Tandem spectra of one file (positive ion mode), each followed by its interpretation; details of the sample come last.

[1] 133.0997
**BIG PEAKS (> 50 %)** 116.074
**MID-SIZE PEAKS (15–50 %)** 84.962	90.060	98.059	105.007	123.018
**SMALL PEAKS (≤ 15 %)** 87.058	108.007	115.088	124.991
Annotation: Precursor loses NH3 to 116.074, H2O to 115.088, C2H6O to 87.058. RT 0.2 min.

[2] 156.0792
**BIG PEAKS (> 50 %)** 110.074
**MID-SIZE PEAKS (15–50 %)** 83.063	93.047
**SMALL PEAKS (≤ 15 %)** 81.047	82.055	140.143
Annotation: Candidate ion formulas, none certain: C4H15NO3P+ 0.31. Precursor loses CH2O2 to 110.074. RT 0.3 min.

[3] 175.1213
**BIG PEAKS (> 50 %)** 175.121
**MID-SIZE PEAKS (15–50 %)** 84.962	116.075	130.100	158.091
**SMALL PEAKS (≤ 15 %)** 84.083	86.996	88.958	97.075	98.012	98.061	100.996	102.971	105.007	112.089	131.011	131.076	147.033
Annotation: Precursor loses CH3NO to 130.100. By mass alone: 98.061 C5H8NO+. RT 0.2 min.

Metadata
Mass spectrometer: maXis
Run details: run type: pooled QC
Data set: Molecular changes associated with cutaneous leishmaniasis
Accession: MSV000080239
